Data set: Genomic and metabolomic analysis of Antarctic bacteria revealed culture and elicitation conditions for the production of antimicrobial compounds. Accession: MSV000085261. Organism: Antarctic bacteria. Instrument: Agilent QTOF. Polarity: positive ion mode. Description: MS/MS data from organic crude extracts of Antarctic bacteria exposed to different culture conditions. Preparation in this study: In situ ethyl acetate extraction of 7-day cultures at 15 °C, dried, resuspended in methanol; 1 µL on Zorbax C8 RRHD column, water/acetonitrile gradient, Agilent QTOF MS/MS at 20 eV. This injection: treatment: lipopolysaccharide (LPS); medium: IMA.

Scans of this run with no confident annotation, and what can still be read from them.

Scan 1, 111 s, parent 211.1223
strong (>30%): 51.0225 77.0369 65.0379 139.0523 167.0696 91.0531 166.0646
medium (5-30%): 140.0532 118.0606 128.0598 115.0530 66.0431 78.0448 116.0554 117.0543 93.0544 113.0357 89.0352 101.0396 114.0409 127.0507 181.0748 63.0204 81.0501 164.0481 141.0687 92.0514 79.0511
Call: C14H15N2+; most likely C14H14N2 as [M+H]+. No structure assigned. (p = 0.88).
Assigned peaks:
  181.0748 = C12H9N2+ loss of C2H6
  166.0646 = C12H8N+ loss of C2H7N
  141.0687 = C11H9+ loss of C3H6N2
  139.0523 = C11H7+ loss of C3H8N2
  115.0530 = C9H7+ loss of C5H8N2
  101.0396 = C8H5+
  91.0531 = C7H7+
  77.0369 = C6H5+
  65.0379 = C5H5+
  51.0225 = C4H3+
Ranked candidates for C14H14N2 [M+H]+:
  N,N-diphenylaziridin-1-amine, c1ccc(N(c2ccccc2)N2CC2)cc1: 7%
  2-ethenyl-1,1-diphenylhydrazine, C=CNN(c1ccccc1)c1ccccc1: 5%
  something else: 88%

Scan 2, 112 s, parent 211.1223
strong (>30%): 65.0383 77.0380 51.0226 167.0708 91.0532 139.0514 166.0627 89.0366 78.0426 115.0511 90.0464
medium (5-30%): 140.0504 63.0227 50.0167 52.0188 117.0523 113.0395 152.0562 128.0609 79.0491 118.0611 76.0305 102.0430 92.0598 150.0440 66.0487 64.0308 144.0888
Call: C14H15N2+; most likely C14H14N2 as [M+H]+. No structure assigned. (p = 0.88).
Assigned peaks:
  140.0504 = C10H6N+ loss of C4H9N
  113.0395 = C9H5+ loss of C5H10N2
  91.0532 = C7H7+
  77.0380 = C6H5+
  65.0383 = C5H5+
  63.0227 = C5H3+
  52.0188 = C3H2N+
  51.0226 = C4H3+
Ranked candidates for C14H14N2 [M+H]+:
  N,N-diphenylaziridin-1-amine, c1ccc(N(c2ccccc2)N2CC2)cc1: 7%
  2-ethenyl-1,1-diphenylhydrazine, C=CNN(c1ccccc1)c1ccccc1: 5%
  something else: 88%

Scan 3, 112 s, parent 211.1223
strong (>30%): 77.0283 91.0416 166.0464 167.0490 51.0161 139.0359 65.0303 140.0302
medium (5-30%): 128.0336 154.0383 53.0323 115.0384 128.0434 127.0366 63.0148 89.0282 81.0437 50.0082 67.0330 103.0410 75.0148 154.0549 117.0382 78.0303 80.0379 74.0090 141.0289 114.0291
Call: The ion is C14H15N2+. This scan alone may not settle the call. Much of the strong signal is not assigned to this ion.

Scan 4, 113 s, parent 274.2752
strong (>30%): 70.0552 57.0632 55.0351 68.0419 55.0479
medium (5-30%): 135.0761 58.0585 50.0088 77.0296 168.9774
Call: The ion is C16H36NO2+. This scan alone may not settle the call. Much of the strong signal is not assigned to this ion.

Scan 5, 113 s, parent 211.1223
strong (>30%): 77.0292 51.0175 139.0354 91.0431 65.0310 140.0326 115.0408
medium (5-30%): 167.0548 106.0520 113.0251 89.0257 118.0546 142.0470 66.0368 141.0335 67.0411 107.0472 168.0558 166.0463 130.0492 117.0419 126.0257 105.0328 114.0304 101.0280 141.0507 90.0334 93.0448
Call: Ion formula probably C14H15N2+. This scan alone may not settle the call. Much of the strong signal is not assigned to this ion.

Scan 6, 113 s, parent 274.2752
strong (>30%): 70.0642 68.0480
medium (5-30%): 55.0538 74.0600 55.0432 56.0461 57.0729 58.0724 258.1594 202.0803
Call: C16H36NO2+; most likely C16H35NO2 as [M+H]+. No structure assigned. This scan alone may not settle the call. (p = 0.79).
Assigned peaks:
  74.0600 = C3H8NO+
  70.0642 = C4H8N+
  68.0480 = C4H6N+
  55.0538 = C4H7+
Ranked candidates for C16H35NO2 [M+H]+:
  Lauryldiethanolamine, CCCCCCCCCCCCN(CCO)CCO: 41%
  something else: 59%

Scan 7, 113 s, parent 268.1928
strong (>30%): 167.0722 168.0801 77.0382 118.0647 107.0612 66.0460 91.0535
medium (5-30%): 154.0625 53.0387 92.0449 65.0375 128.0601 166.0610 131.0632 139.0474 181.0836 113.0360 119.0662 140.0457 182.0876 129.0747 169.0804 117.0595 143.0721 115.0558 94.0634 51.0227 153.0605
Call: Low-mass fragments fit 53.0387 C4H5+.

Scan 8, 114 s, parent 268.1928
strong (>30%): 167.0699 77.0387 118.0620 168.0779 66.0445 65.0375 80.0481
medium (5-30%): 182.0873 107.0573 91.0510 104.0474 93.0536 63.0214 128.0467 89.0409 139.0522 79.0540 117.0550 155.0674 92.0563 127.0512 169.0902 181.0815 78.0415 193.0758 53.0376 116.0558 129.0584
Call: Low-mass fragments fit 93.0536 C3H9O3+, 77.0387 C6H5+.

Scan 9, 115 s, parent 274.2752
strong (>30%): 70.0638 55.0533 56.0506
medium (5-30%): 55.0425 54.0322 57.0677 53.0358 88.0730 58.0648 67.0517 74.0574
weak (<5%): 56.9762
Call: Likely Lauryldiethanolamine, CCCCCCCCCCCCN(CCO)CCO or a close isomer (C16H35NO2, [M+H]+). Class: Organonitrogen compounds. (p = 0.81).
Assigned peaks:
  70.0638 = C4H8N+
  58.0648 = C3H8N+
  56.0506 = C3H6N+
  55.0533 = C4H7+
  54.0322 = C3H4N+
Ranked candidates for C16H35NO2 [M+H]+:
  Lauryldiethanolamine, CCCCCCCCCCCCN(CCO)CCO: 81%
  something else: 19%

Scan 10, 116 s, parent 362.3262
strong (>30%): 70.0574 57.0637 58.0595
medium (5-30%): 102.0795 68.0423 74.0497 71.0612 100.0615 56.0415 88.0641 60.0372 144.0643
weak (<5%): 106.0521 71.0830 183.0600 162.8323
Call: Ion formula probably C20H44NO4+. This scan alone may not settle the call. Much of the strong signal is not assigned to this ion.

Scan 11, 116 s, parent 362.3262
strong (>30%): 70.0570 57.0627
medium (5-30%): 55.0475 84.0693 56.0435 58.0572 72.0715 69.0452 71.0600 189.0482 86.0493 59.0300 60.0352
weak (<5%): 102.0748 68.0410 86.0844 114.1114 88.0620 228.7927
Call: The ion is C20H44NO4+. This scan alone may not settle the call. Much of the strong signal is not assigned to this ion.

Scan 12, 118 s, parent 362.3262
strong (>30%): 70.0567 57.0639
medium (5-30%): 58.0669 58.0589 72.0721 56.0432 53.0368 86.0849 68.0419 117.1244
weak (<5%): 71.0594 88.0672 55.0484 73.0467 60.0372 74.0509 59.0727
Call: Ion formula probably C20H44NO4+. This scan alone may not settle the call. Much of the strong signal is not assigned to this ion.

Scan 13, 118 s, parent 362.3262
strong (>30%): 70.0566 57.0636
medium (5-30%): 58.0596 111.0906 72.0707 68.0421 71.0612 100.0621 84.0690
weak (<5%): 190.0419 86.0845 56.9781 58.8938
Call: Ion formula probably C20H44NO4+. This scan alone may not settle the call. Much of the strong signal is not assigned to this ion.

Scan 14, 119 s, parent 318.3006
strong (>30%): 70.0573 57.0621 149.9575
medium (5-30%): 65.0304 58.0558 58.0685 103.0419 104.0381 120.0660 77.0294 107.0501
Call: Ion formula probably C18H40NO3+. This scan alone may not settle the call. Much of the strong signal is not assigned to this ion.

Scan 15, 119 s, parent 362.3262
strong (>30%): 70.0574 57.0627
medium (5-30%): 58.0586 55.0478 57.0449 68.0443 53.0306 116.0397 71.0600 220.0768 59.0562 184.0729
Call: Ion formula probably C20H44NO4+. This scan alone may not settle the call. Much of the strong signal is not assigned to this ion.

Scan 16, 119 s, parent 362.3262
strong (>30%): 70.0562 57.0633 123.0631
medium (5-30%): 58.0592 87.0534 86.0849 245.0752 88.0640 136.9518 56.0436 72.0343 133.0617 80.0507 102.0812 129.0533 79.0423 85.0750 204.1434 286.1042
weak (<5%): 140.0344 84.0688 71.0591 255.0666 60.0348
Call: Ion formula probably C20H44NO4+. This scan alone may not settle the call. Much of the strong signal is not assigned to this ion.

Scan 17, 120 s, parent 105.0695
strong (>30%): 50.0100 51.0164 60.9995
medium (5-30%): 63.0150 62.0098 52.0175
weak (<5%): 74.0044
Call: The ion is C8H9+. Much of the strong signal is not assigned to this ion.

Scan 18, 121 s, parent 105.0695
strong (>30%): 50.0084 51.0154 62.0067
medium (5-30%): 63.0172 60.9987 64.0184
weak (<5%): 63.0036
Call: The ion is C8H9+. Much of the strong signal is not assigned to this ion.

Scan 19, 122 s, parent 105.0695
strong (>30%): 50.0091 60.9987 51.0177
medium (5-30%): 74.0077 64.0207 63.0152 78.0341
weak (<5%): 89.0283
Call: The ion is C8H9+. Much of the strong signal is not assigned to this ion.
